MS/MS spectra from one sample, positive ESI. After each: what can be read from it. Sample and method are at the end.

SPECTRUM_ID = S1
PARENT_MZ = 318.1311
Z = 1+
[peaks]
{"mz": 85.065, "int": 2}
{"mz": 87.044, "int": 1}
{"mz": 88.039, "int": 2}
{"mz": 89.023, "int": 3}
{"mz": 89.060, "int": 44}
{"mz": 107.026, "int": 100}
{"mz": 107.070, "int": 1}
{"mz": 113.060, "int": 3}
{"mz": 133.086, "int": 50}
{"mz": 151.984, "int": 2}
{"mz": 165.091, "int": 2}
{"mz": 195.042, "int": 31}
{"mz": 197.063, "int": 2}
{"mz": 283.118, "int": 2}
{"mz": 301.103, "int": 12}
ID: Best ion formula, uncertain: C15H21NNaO5+. This ion alone may not settle the call. Much of the strong signal is not assigned to this ion. Elutes at 2.4 min.

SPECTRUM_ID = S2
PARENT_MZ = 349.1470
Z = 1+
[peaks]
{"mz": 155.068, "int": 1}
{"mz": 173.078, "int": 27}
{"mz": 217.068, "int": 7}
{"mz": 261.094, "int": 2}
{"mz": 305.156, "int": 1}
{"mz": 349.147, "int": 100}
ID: Best ion formula, uncertain: C13H26NaO9+. Elutes at 1.8 min.

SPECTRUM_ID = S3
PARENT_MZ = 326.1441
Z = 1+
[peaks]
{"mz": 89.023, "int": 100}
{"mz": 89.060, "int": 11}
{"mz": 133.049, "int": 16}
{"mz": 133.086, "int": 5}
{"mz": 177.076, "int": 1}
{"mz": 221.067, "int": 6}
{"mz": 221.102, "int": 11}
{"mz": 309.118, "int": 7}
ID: [M+NH4]+ of C12H20O9; best candidate, uncertain: 1,3,6,9,11,14,17-heptaoxacyclononadecane-2,10-dione, O=C1OCCOCCOCCOC(=O)OCCOCCO1. Likely class: Organic carbonic acids and derivatives. Elutes at 2.2 min.
Chance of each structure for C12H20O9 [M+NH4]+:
- 1,3,6,9,11,14,17-heptaoxacyclononadecane-2,10-dione, O=C1OCCOCCOCCOC(=O)OCCOCCO1 (69%)
- 1,3,6,8,11,14,17-heptaoxacyclononadecane-2,7-dione, O=C1OCCOCCOCCOCCOC(=O)OCCO1 (13%)
- other (18%)

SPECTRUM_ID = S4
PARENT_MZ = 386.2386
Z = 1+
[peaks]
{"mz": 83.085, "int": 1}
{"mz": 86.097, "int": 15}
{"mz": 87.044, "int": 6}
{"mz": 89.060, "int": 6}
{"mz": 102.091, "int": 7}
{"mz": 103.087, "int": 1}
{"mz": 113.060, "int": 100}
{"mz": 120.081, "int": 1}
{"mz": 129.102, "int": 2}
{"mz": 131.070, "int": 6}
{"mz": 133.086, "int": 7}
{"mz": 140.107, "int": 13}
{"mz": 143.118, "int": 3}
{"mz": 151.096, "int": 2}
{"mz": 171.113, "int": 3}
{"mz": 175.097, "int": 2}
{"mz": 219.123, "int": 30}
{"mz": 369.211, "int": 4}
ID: Fragments: 133.086 C6H13O3+, 131.070 C6H11O3+, 113.060 C6H9O2+, 89.060 C4H9O2+. Likely formula C16H32O9 ([M+NH4]+, ion C16H36NO9+). Elutes at 2.2 min.

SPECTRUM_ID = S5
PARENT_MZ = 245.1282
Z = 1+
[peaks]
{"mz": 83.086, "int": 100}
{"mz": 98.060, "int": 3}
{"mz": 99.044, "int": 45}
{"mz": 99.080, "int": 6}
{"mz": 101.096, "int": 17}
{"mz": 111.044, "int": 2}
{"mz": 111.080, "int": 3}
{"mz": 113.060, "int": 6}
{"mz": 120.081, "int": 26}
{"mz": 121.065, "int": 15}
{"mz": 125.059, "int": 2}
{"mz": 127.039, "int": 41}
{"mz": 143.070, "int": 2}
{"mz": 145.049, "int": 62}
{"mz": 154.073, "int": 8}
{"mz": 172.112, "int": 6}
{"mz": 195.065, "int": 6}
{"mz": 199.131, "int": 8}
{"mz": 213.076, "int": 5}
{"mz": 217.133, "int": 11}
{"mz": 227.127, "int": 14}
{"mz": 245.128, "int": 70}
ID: Mass differences fit CO to 217.133. Likely formula C14H16N2O2 ([M+H]+, ion C14H17N2O2+). Elutes at 2.2 min.

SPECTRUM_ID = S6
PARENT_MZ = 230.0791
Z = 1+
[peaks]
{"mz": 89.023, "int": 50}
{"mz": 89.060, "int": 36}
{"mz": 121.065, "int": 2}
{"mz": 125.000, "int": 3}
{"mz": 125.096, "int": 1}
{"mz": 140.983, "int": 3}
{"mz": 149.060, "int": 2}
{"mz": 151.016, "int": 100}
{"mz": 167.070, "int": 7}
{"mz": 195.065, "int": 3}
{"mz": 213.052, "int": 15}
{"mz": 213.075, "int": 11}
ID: Mass differences fit NH3 to 213.052. Best ion formula, uncertain: C8H17KNO4+. This ion alone may not settle the call. Elutes at 1.9 min.

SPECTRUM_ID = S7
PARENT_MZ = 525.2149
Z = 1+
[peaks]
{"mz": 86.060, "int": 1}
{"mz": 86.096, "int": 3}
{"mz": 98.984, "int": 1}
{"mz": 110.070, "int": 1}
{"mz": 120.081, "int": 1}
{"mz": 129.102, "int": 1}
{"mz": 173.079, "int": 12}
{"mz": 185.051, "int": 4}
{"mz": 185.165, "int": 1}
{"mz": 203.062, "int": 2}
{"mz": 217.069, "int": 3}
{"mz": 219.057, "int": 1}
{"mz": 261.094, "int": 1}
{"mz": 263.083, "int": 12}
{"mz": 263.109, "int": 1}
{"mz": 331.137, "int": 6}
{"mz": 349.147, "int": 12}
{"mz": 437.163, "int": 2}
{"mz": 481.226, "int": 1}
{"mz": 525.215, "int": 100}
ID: Fragments with one fitting formula: 120.081 C8H10N+, 86.096 C5H12N+, 86.060 C4H8NO+. Often a marker: 86.096 (leucine or isoleucine immonium); isomers are possible. No formula scored well. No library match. Elutes at 2.4 min.

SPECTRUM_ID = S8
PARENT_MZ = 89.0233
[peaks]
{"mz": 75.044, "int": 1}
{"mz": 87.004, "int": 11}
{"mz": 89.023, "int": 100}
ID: Best ion formula, uncertain: C3H5O3+. Possibly formed in the source. Elutes at 2.0 min.

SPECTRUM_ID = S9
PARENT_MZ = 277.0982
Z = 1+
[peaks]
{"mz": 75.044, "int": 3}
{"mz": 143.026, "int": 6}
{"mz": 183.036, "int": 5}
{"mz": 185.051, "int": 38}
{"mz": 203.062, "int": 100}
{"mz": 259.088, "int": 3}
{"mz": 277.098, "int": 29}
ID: Tentative formulas, best first: C14H14FN2O3+ 0.62; C15H18O3P+ 0.26. If right, neutral C14H13FN2O3, [M+H]+. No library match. Elutes at 2.5 min.

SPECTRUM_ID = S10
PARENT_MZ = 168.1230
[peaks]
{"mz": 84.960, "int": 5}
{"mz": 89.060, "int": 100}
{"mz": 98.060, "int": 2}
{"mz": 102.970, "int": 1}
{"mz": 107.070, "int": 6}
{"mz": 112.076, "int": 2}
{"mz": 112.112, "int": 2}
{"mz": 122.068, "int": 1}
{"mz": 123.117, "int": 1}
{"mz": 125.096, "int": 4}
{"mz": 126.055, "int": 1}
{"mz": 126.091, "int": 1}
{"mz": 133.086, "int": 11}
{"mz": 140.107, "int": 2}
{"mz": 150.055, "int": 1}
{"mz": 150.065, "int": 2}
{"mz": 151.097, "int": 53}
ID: Mass differences fit NH3 to 151.097, H2O + NH3 to 133.086. Main product ions: 151.097 C6H15O4+, 133.086 C6H13O3+, 107.070 C4H11O3+, 89.060 C4H9O2+. [M+NH4]+ of C6H14O4; a weak lead is Triethylene glycol, OCCOCCOCCO or something close to it. Likely class: Organooxygen compounds. Elutes at 1.7 min.
Chance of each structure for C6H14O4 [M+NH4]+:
- Triethylene glycol, OCCOCCOCCO (47%)
- other (53%)

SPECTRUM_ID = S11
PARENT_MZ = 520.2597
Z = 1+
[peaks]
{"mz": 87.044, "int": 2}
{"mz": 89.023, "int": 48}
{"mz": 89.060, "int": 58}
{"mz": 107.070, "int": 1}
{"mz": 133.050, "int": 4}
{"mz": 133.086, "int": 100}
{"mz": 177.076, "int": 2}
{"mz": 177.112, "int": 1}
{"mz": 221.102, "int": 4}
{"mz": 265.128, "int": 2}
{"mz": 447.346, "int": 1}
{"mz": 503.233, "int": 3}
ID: Tentative formulas, best first: C20H42NO14+ 0.71. If right, neutral C20H38O14, [M+NH4]+. Under C20H42NO14+: fragment formulas: 221.102 C9H17O6+, 133.086 C6H13O3+, 89.060 C4H9O2+, 89.023 C3H5O3+. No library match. Elutes at 2.4 min.

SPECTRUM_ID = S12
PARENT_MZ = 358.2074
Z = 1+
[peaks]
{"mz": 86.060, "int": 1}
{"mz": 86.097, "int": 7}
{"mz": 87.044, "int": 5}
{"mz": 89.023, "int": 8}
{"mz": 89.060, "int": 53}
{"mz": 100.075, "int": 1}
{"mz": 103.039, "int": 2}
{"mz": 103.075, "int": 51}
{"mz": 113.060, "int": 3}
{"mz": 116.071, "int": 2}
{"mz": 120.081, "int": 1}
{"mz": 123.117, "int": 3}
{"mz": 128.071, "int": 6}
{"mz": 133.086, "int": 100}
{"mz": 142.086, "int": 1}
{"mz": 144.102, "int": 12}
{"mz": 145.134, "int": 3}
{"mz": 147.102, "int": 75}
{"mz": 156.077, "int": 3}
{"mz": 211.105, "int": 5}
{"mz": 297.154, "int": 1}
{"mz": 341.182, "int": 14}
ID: Mass differences fit NH3 to 341.182. Fragments with one fitting formula: 147.102 C7H15O3+, 133.086 C6H13O3+, 89.060 C4H9O2+. Often a marker: 133.086 (polyethylene glycol unit), 89.060 (polyethylene glycol unit); isomers are possible. Tentative formulas, best first: C14H32NO9+ 0.76. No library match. Elutes at 2.2 min.

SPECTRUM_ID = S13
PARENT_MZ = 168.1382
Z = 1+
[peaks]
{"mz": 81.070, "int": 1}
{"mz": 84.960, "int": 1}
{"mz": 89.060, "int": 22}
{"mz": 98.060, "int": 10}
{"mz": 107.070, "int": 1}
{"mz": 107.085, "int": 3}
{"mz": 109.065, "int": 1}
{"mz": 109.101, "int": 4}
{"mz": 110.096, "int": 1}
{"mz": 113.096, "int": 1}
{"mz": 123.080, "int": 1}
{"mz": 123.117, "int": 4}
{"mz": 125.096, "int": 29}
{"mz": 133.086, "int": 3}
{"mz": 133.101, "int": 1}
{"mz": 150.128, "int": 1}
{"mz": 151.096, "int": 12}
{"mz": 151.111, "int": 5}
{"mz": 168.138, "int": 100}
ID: Mass differences fit NH3 to 151.111, CH3NO to 123.117. Likely formula C10H17NO ([M+H]+, ion C10H18NO+). Elutes at 1.3 min.

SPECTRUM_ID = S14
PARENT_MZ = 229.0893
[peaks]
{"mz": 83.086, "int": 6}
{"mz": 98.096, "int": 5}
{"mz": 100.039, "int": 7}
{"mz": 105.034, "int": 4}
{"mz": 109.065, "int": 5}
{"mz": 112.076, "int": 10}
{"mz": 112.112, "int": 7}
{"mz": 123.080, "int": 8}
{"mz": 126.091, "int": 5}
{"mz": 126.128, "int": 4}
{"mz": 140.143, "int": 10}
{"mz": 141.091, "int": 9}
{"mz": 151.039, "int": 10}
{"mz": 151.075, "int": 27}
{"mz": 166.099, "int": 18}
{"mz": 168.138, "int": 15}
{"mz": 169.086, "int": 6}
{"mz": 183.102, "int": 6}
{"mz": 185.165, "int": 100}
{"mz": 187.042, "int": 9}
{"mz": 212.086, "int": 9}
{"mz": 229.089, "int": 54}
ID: Composition C11H17O3S+; not identified further. This scan alone may not settle the call. Elutes at 2.4 min.

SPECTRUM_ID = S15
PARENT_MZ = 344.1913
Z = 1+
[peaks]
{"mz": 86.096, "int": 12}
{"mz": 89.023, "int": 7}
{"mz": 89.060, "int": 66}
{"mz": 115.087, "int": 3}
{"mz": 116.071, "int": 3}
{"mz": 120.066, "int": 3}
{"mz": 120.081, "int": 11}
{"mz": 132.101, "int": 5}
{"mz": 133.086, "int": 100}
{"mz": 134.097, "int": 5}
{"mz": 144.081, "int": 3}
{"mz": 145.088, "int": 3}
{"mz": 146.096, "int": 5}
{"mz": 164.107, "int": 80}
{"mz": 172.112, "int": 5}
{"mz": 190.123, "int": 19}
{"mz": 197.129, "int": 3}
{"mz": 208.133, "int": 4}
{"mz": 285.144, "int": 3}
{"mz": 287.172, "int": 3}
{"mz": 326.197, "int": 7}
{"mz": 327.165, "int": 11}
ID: Mass differences fit NH3 to 327.165. Fragments with one fitting formula: 133.086 C6H13O3+, 89.060 C4H9O2+, 86.096 C5H12N+. Often a marker: 133.086 (polyethylene glycol unit), 89.060 (polyethylene glycol unit); isomers are possible. Tentative formulas, best first: C13H30NO9+ 0.78. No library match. Elutes at 1.8 min.

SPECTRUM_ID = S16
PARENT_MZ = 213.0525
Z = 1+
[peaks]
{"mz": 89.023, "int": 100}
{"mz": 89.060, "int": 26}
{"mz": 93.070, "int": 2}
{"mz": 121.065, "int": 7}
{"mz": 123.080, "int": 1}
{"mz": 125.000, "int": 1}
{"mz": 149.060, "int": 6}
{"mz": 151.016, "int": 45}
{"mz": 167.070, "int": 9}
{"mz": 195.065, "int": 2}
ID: Best ion formula, uncertain: C8H14KO4+. This ion alone may not settle the call. Elutes at 1.9 min.

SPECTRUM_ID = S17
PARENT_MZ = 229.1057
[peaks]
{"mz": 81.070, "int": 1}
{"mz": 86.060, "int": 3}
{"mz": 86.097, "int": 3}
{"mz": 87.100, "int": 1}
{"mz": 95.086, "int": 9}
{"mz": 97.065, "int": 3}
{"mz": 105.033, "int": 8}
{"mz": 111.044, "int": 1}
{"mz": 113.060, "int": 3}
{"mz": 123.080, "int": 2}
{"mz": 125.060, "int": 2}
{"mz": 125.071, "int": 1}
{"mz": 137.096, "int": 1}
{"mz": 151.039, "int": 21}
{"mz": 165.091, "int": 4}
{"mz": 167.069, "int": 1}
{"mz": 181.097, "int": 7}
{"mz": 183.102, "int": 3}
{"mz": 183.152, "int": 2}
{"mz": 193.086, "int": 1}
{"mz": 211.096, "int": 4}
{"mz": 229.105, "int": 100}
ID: Mass differences fit H2O to 211.096. Fragments with one fitting formula: 95.086 C7H11+, 86.097 C5H12N+, 86.060 C4H8NO+. No formula scored well. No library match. Elutes at 1.6 min.

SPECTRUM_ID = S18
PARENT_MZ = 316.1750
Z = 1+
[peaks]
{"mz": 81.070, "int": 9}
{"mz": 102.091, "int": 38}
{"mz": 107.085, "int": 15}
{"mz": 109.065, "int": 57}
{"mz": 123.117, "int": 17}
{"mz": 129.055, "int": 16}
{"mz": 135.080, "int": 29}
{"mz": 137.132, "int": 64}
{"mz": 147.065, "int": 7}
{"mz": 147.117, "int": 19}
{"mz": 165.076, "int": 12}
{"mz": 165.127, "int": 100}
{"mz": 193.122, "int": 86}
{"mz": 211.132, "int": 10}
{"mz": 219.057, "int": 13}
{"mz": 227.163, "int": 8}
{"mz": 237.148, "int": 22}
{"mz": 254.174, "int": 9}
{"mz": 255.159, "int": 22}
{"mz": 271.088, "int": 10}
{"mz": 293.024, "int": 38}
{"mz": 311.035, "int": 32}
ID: Best ion formula, uncertain: C15H26NO6+. Elutes at 2.4 min.

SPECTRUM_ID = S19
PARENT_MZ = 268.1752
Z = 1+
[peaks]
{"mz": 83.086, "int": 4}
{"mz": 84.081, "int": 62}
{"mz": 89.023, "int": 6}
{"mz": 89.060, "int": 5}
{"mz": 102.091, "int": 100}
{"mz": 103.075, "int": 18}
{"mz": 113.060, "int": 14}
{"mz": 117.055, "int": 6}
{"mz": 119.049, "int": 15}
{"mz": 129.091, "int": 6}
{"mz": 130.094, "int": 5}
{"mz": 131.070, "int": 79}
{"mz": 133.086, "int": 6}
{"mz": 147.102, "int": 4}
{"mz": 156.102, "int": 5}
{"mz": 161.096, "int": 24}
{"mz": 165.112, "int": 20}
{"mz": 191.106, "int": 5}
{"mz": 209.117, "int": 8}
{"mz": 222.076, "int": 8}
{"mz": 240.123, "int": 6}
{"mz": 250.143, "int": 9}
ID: Best ion formula, uncertain: C11H26NO6+. Elutes at 2.0 min.

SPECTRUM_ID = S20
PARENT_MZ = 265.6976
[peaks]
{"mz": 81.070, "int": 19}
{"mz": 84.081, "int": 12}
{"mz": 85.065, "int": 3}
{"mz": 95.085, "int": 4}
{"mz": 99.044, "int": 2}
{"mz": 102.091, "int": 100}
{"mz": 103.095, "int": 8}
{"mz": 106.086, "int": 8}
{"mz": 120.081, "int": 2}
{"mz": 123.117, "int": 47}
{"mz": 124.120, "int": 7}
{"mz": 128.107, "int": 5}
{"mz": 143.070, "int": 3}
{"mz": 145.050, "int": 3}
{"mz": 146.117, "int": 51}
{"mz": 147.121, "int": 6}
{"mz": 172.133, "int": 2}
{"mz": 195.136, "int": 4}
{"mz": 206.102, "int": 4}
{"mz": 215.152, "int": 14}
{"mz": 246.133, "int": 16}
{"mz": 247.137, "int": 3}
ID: No formula scored well. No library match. Elutes at 1.6 min.

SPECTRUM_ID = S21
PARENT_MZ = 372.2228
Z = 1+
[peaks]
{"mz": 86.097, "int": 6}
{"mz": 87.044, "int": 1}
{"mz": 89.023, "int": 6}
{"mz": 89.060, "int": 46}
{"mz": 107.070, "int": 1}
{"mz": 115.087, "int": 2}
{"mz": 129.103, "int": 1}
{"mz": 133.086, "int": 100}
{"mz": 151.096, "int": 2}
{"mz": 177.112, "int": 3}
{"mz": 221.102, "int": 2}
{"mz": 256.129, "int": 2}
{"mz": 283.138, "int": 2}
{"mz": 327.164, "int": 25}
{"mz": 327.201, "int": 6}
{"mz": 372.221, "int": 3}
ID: Mass differences fit C2H7N to 327.164. Best ion formula, uncertain: C15H34NO9+. Elutes at 1.7 min.
Chance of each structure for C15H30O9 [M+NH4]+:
- O=COCCOCCOCCOCCOCCOCCOCCO (in silico) (13%)
- other (87%)

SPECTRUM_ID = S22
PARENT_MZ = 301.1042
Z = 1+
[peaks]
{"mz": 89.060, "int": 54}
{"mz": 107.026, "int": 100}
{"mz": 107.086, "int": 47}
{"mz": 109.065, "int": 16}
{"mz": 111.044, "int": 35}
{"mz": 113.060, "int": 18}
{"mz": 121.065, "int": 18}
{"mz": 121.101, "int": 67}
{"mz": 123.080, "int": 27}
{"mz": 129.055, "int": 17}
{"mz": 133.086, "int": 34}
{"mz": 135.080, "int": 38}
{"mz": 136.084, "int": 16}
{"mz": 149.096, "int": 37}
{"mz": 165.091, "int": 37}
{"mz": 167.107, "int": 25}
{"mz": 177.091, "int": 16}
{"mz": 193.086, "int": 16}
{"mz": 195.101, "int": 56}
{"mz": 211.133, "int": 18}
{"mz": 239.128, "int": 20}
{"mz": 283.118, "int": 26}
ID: Fragments with one fitting formula: 121.101 C9H13+, 107.086 C8H11+, 89.060 C4H9O2+. Often a marker: 89.060 (polyethylene glycol unit); isomers are possible. No formula scored well. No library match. Elutes at 2.4 min.

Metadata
Species: Homo sapiens
MS platform: Q Exactive
Preparation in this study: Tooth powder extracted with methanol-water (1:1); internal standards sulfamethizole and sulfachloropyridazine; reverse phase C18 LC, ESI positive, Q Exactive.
Clinical group: no disease reported
Extract: methanol-water (1:1)
Method: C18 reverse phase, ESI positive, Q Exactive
Material: tooth powder
Data set: phase2 1000 teeth
Accession: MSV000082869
